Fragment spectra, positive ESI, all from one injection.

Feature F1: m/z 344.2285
89.0596   17 C4H9O2+ (piece *CCOCCO); 105.0336   32 C7H5O+; 133.0855   30 C6H13O3+ (piece *CCOCCOCCO); 134.0894   6; 142.0862   5; 153.0522   11
155.1076   4; 163.0752   100 C10H11O2+; 164.0783   16; 165.0856   6; 177.1149   13 C11H15NO+•; 178.0573   4
185.0125   5; 185.0797   14; 186.0902   6; 193.1196   4; 200.1297   4; 201.0217   5
211.0758   5; 215.1023   8; 225.1164   4; 229.0745   7; 238.0646   4; 239.1519   6
256.1032   4; 310.1522   4; 327.2008   78 C14H31O8+ loss of NH3; 328.2042   37
Annotation: [M+NH4]+ of C14H30O8, probably heptaethylene glycol, OCCOCCOCCOCCOCCOCCOCCO. Class: Organooxygen compounds. Eluted at 2.1 min.
Candidates for C14H30O8 [M+NH4]+, with the chance of each: 0.89 heptaethylene glycol, OCCOCCOCCOCCOCCOCCOCCO; 0.11 not listed

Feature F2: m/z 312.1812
87.0436   7 C4H7O2+; 95.0482   3; 105.0326   5 C7H5O+; 149.0115   3; 149.0596   52 C9H9O2+; 152.0486   4
167.0709   100 C9H11O3+; 168.0739   21; 211.0800   4; 253.1075   7 C13H17O5+ loss of C3H9N; 276.0567   3; 295.1451   3
304.3155   3; 310.1404   3; 310.1801   3; 312.1797   62 C16H26NO5+ (precursor)
Annotation: Best ion formula, uncertain: C16H26NO5+. This scan alone may not settle the call. Eluted at 2.1 min.

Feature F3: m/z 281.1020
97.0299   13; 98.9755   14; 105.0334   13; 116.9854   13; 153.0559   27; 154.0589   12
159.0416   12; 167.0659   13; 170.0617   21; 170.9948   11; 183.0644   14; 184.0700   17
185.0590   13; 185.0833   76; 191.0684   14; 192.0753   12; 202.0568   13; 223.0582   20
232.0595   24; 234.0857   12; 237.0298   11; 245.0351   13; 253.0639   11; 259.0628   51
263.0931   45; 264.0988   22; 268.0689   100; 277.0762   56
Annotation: Best ion formula, uncertain: C14H17O6+. Possibly formed in the source. Some main peaks are unassigned, so the spectrum may be mixed. Eluted at 2.1 min.

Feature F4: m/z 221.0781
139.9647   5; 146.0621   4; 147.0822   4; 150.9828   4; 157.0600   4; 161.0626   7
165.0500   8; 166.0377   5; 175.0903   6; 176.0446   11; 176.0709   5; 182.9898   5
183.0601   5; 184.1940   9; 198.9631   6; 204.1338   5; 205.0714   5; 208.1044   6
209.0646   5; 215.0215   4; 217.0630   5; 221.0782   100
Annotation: Best ion formula, uncertain: C10H14NaO4+. This scan alone may not settle the call. Eluted at 2.0 min.

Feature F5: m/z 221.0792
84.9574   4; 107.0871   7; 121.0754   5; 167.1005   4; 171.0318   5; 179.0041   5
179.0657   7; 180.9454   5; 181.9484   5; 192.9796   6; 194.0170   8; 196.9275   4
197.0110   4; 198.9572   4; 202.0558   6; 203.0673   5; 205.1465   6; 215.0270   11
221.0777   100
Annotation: Best ion formula, uncertain: C10H14NaO4+. This scan alone may not settle the call. Eluted at 2.0 min.

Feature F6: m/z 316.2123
102.0899   9; 105.0337   6 C7H5O+; 149.0587   100 C9H9O2+; 150.0626   15; 316.2103   18 C16H30NO5+ (precursor)
Annotation: Best ion formula, uncertain: C16H30NO5+. This scan alone may not settle the call. Eluted at 1.9 min.

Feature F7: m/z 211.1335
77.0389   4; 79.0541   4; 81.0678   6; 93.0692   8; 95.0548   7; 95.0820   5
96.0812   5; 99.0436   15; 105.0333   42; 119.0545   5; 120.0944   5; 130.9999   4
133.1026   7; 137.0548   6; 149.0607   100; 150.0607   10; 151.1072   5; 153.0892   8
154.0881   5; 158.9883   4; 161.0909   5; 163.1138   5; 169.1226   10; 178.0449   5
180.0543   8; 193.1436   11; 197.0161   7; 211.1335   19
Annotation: The ion is C12H19O3+. This scan alone may not settle the call. Eluted at 2.1 min.

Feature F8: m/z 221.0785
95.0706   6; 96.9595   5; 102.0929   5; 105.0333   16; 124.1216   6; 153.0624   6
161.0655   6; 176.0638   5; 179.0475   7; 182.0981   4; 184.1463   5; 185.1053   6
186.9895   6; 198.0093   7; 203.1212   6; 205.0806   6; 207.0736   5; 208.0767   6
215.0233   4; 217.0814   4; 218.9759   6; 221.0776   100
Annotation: Best ion formula, uncertain: C10H14NaO4+. Eluted at 1.9 min.

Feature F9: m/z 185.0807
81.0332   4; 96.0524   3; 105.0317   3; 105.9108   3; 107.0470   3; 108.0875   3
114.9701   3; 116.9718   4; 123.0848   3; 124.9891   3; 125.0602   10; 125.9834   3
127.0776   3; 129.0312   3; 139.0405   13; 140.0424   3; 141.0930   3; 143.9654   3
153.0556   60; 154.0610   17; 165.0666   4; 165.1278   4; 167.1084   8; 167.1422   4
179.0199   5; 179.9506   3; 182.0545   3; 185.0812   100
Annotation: Likely formula C9H12O4 ([M+H]+, ion C9H13O4+). Eluted at 1.9 min.

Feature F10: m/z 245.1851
86.0965   100 C5H12N+; 95.0485   24 C6H7O+; 95.0891   12; 99.0451   7; 110.0909   7; 111.0773   13
123.0794   6 C8H11O+; 132.0993   16; 141.0504   7; 142.9907   8; 151.1038   11; 153.0913   47 C9H13O2+ loss of C3H12N2O
160.0841   8; 169.1214   6 C10H17O2+ loss of C2H8N2O; 170.0524   5; 181.0518   8; 199.1806   6 C11H23N2O+ loss of CH2O2; 201.0302   9
204.9905   6; 209.0769   8; 211.1319   30; 212.1295   6; 219.0662   11; 228.1626   11
229.1415   19; 245.1843   44 C12H25N2O3+ (precursor)
Annotation: Tentatively Leucylleucine, CC(C)CC(N)C(=O)NC(CC(C)C)C(=O)O or a related isomer (C12H24N2O3, [M+H]+). Class: Carboxylic acids and derivatives. This scan alone may not settle the call. Eluted at 2.0 min.
Candidates for C12H24N2O3 [M+H]+, with the chance of each: 0.09 Leucylleucine, CC(C)CC(N)C(=O)NC(CC(C)C)C(=O)O; 0.05 H-Leu-Ile-OH, CCC(C)C(NC(=O)C(N)CC(C)C)C(=O)O; 0.86 not listed

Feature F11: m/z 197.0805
93.0179   6 C2H5O4+; 119.0487   4 C8H7O+ loss of C2H6O3; 125.0591   30 C7H9O2+ loss of C3H4O2; 136.9354   5; 139.0791   3; 147.0625   11
151.0395   77 C8H7O3+ loss of C2H6O; 151.0780   6; 152.0373   6; 153.0933   5; 160.9966   5; 161.0975   7
165.0599   6; 166.0854   9; 172.9542   7; 175.0607   7; 178.0660   9; 179.0280   3
179.0728   28; 181.0857   13; 190.9602   5; 197.0811   100 C10H13O4+ (precursor)
Annotation: Likely formula C10H12O4 ([M+H]+, ion C10H13O4+). This scan alone may not settle the call. Eluted at 1.9 min.
Candidates for C10H12O4 [M+H]+, with the chance of each: 0.11 beta-Hydroxypropiovanillone, COc1cc(C(=O)CCO)ccc1O; 0.89 not listed

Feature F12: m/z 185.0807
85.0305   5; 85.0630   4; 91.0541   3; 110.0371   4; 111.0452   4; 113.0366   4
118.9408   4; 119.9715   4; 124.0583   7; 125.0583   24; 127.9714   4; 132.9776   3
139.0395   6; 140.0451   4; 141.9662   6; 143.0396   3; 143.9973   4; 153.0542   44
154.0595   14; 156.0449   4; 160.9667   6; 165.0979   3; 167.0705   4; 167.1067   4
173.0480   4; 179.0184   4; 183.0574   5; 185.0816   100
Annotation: Likely formula C9H12O4 ([M+H]+, ion C9H13O4+). Eluted at 1.9 min.

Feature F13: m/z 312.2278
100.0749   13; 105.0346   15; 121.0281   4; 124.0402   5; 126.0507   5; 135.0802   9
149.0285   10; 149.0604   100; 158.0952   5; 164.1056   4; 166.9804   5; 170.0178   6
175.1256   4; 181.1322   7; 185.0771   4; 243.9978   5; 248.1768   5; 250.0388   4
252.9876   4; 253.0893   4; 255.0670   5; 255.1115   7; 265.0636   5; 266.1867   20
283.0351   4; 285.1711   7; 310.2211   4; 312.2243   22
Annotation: Precursor loses C2H6O to 266.1867. By mass alone: 135.0802 C9H11O+. No confident formula. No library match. Eluted at 1.9 min.

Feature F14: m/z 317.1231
102.0918   7; 105.0341   7 C7H5O+; 149.0594   100 C9H9O2+; 150.0612   13; 167.0700   4 C9H11O3+; 178.0607   3
182.0593   8; 185.0831   4; 194.0582   14 C10H10O4+•; 197.0787   9; 209.0796   16; 210.0884   3
227.0924   9; 235.0961   4; 251.0862   4; 263.0943   6; 281.1010   13 C14H17O6+ loss of 2 H2O
Annotation: Likely formula C14H20O8 ([M+H]+, ion C14H21O8+). This scan alone may not settle the call. Eluted at 2.0 min.

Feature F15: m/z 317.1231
105.0333   7 C7H5O+; 149.0598   100 C9H9O2+; 150.0641   11; 178.0626   5; 182.0586   5; 185.0808   4 C9H13O4+
194.0575   10; 197.0817   20 C10H13O4+; 209.0807   16 C11H13O4+; 227.0912   9 C11H15O5+ loss of C3H6O3; 263.0895   8; 281.1003   4
Annotation: Likely formula C14H20O8 ([M+H]+, ion C14H21O8+). Eluted at 2.0 min.

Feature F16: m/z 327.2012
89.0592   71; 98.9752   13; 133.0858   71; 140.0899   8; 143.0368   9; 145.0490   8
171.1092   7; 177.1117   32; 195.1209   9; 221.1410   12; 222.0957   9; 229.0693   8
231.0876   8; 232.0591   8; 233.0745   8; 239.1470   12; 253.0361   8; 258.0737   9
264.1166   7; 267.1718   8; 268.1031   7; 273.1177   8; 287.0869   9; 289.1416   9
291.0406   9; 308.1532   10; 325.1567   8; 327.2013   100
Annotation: Tentatively heptaethylene glycol, OCCOCCOCCOCCOCCOCCOCCO (C14H30O8, [M+H]+). Eluted at 2.1 min.

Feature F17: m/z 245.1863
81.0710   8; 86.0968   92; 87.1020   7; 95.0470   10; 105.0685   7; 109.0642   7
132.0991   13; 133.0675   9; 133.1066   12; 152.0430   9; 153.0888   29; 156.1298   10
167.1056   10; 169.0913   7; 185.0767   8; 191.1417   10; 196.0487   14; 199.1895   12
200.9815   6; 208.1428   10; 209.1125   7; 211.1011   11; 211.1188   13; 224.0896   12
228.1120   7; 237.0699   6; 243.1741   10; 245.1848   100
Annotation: Likely formula C12H24N2O3 ([M+H]+, ion C12H25N2O3+). Eluted at 1.9 min.

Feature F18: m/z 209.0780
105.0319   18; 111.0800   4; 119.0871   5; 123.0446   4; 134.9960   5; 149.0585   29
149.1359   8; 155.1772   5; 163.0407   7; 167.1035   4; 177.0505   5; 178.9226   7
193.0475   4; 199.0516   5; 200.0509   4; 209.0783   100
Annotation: The ion is C9H14NaO4+. This scan alone may not settle the call. Eluted at 2.0 min.

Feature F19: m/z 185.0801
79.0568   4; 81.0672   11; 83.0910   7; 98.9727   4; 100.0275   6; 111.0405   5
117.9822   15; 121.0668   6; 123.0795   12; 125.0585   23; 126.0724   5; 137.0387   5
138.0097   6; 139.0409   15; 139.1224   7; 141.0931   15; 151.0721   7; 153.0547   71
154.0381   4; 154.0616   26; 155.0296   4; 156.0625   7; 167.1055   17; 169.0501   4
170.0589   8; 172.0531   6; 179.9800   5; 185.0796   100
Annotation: The ion is C9H13O4+. This scan alone may not settle the call. Eluted at 2.0 min.

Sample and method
Sample origin: Homo sapiens
Mass spectrometer: maXis
Sample metadata: material: feces
Dataset: Danone fermentation study
MassIVE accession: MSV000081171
